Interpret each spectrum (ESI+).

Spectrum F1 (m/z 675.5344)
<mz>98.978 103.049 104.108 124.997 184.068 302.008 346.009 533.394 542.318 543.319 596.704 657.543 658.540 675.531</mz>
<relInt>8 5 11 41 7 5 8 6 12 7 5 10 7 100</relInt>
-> By mass alone: 103.049 C3H7N2O2+. No formula scored well. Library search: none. Eluted at 9.6 min.

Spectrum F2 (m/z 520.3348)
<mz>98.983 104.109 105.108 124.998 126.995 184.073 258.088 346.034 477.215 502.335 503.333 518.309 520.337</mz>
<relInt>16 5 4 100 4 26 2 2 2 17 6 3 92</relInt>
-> Composition C26H51NO7P+; not identified further. Eluted at 9.3 min.

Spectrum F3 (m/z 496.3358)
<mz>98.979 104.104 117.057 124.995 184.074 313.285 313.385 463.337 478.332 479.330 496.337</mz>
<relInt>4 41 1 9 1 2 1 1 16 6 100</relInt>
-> Composition C24H51NO7P+; not identified further. Eluted at 10.1 min.

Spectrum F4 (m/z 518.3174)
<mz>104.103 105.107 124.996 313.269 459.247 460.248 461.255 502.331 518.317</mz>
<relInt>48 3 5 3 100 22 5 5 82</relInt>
<ion>"" "" "" "" "C21H41NaO7P+ (C3H9N lost)" "" "" "" "precursor"</ion>
-> Tentatively the lipid LPC 16:0 (C24H50NO7P, [M+Na]+). Eluted at 9.8 min.

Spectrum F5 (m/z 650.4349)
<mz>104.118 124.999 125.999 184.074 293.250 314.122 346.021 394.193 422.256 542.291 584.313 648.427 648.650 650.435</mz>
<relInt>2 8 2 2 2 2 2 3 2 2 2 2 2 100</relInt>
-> Best ion formula, uncertain: C33H65NO9P+. Eluted at 9.3 min.

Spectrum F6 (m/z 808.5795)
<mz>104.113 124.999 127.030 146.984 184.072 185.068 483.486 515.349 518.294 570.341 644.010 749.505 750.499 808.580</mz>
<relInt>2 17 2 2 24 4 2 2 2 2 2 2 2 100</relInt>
<ion>"" "C2H6O4P+" "" "" "C5H15NO4P+" "C8H11NO4+•" "" "C28H52O6P+" "" "" "" "C43H74O8P+ (C3H9N lost)" "C42H73NO8P+ (C4H10 lost)" "precursor"</ion>
-> Probably PC 38:5, C46H82NO8P, as [M+H]+. Eluted at 9.7 min.

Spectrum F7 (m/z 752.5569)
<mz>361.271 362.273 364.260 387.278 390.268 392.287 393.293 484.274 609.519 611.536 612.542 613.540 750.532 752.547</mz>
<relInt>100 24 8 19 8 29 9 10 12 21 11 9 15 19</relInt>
<ion>"C23H37O3+" "" "" "" "" "" "" "" "" "C41H71O3+ (C2H8NO4P lost)" "C37H75NO3P+ (C6H4O4 lost)" "" "" "precursor"</ion>
-> Best ion formula, uncertain: C43H79NO7P+. Eluted at 11.4 min.

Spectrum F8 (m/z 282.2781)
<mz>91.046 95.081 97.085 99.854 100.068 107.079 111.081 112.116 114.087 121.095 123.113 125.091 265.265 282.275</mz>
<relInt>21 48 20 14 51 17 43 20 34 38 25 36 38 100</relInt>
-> By mass alone: 111.081 C7H11O+. No formula scored well. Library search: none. Eluted at 11.1 min.

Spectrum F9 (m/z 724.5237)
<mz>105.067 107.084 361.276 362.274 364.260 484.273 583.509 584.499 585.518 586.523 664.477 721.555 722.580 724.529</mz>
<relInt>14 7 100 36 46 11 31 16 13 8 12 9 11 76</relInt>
<ion>"" "" "C26H35N+•" "" "" "" "" "C38H66NO3+ (C3H9O4P lost)" "C39H69O3+ (C2H6NO4P lost)" "" "C39H69O6P+•" "" "" "precursor"</ion>
-> C41H75NO7P+; most likely C41H74NO7P as [M+H]+. No structure assigned. Eluted at 10.5 min.

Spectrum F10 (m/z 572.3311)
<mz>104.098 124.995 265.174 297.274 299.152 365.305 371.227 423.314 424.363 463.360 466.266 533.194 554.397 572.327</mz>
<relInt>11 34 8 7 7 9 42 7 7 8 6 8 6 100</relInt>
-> Best ion formula, uncertain: C29H51NO8P+. A better scan would help confirm this. Eluted at 11.6 min.

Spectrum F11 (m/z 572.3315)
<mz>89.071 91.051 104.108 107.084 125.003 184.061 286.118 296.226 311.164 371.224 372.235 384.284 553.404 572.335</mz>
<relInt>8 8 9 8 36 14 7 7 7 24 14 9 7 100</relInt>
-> By mass alone: 89.071 C3H9N2O+. No formula scored well. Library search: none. Eluted at 10.9 min.

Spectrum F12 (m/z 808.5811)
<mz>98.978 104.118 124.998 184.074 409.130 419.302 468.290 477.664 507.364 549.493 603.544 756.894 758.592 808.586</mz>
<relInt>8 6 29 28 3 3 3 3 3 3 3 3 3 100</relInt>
<ion>"" "" "C2H6O4P+" "C12H10NO+" "" "" "" "" "" "" "" "" "" "precursor"</ion>
-> C46H83NO8P+; most likely C46H82NO8P as [M+H]+. No structure assigned. Eluted at 9.2 min.

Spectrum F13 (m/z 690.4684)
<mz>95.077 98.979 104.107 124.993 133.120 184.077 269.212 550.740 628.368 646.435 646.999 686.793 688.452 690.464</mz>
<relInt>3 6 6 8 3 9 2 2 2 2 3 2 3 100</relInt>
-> Best ion formula, uncertain: C36H69NO9P+. A better scan would help confirm this. Eluted at 9.7 min.

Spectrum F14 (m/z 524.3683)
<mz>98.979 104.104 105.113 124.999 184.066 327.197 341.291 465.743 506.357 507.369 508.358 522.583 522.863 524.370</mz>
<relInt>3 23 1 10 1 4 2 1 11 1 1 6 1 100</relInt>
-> Composition C26H55NO7P+; not identified further. Eluted at 11.3 min.

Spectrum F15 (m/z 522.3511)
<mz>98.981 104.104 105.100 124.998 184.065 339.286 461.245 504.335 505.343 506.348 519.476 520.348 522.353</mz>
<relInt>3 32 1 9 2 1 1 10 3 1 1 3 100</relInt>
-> Best ion formula, uncertain: C26H53NO7P+. This ion alone may not settle the call. Eluted at 9.9 min.

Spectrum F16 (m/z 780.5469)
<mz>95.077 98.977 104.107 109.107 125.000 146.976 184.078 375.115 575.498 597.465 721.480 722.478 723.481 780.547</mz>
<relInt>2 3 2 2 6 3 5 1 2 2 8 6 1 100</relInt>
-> Tentatively the lipid PC 36:5 (C44H79NO8P, [M]+). Eluted at 11.8 min.

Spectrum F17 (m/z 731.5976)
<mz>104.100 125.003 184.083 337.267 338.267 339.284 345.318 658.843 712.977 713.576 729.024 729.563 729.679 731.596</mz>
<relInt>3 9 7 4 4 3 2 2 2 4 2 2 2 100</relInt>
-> Best ion formula, uncertain: C41H84N2O6P+. Eluted at 9.3 min.

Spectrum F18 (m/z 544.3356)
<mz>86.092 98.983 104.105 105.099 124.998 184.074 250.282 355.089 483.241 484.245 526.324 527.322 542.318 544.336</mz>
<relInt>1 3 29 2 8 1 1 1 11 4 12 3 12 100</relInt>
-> Best ion formula, uncertain: C28H51NO7P+. Eluted at 9.5 min.

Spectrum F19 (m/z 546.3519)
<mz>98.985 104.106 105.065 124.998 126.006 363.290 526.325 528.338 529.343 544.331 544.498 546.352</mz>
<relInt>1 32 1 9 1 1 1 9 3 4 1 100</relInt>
<ion>"" "C5H14NO+" "" "C2H6O4P+" "" "" "" "C28H51NO6P+ (H2O lost)" "" "" "" "precursor"</ion>
-> Probably LPC 20:3, C28H52NO7P, as [M+H]+. Eluted at 9.7 min.

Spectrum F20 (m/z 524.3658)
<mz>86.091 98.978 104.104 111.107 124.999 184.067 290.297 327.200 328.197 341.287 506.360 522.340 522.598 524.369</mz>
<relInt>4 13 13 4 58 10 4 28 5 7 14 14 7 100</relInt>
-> Composition C26H55NO7P+; not identified further. Eluted at 10.7 min.

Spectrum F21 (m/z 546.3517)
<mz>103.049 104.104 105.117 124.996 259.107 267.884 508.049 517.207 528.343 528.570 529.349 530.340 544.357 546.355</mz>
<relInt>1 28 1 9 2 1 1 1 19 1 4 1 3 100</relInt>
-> Best ion formula, uncertain: C28H53NO7P+. Eluted at 9.8 min.

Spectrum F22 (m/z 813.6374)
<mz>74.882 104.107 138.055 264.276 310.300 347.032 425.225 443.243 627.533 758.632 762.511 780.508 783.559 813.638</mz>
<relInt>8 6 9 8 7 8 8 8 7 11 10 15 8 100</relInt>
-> By mass alone: 138.055 C7H8NO2+, 104.107 C5H14NO+. No formula scored well. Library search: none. Eluted at 9.2 min.

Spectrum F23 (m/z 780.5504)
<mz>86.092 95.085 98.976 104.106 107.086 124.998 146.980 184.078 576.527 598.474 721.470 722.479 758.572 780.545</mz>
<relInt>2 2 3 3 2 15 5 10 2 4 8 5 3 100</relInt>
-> Tentatively the lipid PC 36:5 (C44H78NO8P, [M+H]+). Eluted at 11.3 min.

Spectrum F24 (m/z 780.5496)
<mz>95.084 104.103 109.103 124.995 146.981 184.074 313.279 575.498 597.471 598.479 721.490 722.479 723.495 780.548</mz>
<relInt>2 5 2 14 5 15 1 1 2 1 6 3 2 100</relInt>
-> C44H79NO8P+; most likely C44H78NO8P as [M+H]+. No structure assigned. Eluted at 11.1 min.

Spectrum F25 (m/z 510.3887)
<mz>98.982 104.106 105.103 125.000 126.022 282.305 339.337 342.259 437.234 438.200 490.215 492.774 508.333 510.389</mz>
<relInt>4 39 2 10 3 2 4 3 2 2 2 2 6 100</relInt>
<ion>"" "C5H14NO+" "" "" "" "" "" "" "" "" "" "" "" "precursor"</ion>
-> C26H57NO6P+; most likely C26H56NO6P as [M+H]+. No structure assigned. Eluted at 9.3 min.

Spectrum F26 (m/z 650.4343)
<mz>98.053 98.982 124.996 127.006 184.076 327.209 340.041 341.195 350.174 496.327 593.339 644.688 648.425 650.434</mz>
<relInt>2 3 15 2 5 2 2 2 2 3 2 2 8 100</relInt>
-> Best ion formula, uncertain: C33H65NO9P+. A better scan would help confirm this. Eluted at 10.2 min.

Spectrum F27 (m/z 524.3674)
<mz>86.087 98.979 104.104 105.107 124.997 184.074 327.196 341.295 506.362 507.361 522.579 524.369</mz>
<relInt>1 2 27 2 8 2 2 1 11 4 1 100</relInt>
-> Best ion formula, uncertain: C26H55NO7P+. A better scan would help confirm this. Eluted at 11.0 min.

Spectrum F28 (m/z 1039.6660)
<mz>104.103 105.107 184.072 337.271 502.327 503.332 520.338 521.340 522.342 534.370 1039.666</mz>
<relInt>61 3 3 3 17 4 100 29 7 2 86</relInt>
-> Best ion formula, uncertain: C52H101N2O14P2+. This ion alone may not settle the call. Much of the strong signal is not assigned to this ion. Eluted at 9.5 min.

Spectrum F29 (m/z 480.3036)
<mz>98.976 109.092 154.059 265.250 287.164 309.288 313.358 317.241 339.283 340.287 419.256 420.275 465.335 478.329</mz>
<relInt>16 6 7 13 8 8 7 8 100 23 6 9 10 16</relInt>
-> Composition C23H47NO7P+; not identified further. Eluted at 9.8 min.

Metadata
Organism or sample type: Homo sapiens
Instrument: micrOTOF-Q II
Data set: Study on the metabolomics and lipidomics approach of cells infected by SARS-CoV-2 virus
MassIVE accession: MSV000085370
